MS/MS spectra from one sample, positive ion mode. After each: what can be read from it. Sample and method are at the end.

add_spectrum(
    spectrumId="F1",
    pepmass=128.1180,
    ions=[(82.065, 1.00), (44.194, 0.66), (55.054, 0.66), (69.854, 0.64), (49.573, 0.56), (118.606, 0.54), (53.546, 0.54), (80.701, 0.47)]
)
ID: Ion C6H14N3+, likely [M+H]+ of C6H13N3; structure open. Much of the strong signal is not assigned to this ion. Observed at 3.0 min. Energy setting: 50.

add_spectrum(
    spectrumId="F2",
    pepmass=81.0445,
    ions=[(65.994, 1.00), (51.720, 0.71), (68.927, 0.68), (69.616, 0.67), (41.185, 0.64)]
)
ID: The ion is C4H5N2+. This scan alone may not settle the call. Much of the strong signal is not assigned to this ion. The spectrum may be mixed. Observed at 3.0 min. Energy setting: 50.

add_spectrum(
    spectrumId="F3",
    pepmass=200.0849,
    ions=[(60.081, 1.00, "C3H10N+"), (141.012, 0.84, "C5H5N2OS+ (loss of C3H9N)"), (54.034, 0.69, "C3H4N+"), (106.115, 0.25)]
)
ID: Tentative composition C8H14N3OS+. (p = 0.89). Observed at 3.0 min. Energy setting: 50.

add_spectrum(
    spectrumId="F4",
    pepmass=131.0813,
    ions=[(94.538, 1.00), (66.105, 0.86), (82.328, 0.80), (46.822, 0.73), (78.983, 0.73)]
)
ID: The ion is C5H11N2O2+. This scan alone may not settle the call. The spectrum may be mixed. Observed at 3.0 min. Energy setting: 50.

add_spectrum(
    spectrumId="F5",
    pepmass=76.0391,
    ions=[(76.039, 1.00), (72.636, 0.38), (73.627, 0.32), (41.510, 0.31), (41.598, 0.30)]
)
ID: Tentative composition C2H6NO2+. This scan alone may not settle the call. Much of the strong signal is not assigned to this ion. Observed at 3.0 min. Energy setting: 50.

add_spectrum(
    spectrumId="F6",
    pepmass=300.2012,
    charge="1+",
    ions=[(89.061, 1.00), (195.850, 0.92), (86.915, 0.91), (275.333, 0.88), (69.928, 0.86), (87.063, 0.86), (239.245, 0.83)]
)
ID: Tentative composition C12H30NO7+. Another ion of the same compound would help confirm this. Much of the strong signal is not assigned to this ion. Observed at 3.0 min. Energy setting: 50.

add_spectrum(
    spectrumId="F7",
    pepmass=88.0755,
    ions=[(88.076, 1.00, "C4H10NO+ precursor"), (70.065, 0.53, "C4H8N+ (loss of H2O)"), (43.018, 0.30, "C2H3O+ (loss of C2H7N)"), (48.407, 0.15)]
)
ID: Ion C4H10NO+, likely [M+H]+ of C4H9NO; structure open. (p = 0.88). Observed at 3.0 min. Energy setting: 50.
Structure candidates for C4H9NO [M+H]+, most likely first: Dimethylacetamide, CC(=O)N(C)C (0.24); 3-aminobutan-2-one, CC(=O)C(C)N (0.07); pyrrolidin-3-ol, OC1CCNC1 (0.04); 2-(1-Aziridinyl)ethanol, OCCN1CC1 (0.03); other (0.62)

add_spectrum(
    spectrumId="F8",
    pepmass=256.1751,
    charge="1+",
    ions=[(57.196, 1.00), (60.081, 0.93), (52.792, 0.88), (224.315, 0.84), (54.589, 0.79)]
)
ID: The ion is C10H26NO6+. Another ion of the same compound would help confirm this. Much of the strong signal is not assigned to this ion. Observed at 3.0 min. Energy setting: 50.

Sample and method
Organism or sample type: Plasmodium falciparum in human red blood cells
Instrument: Thermo Orbitrap Exploris 240
Material: red blood cells
Time: 8 h
Dose: 41 µM
Health: infected
Strain: PfD7-GFP
Run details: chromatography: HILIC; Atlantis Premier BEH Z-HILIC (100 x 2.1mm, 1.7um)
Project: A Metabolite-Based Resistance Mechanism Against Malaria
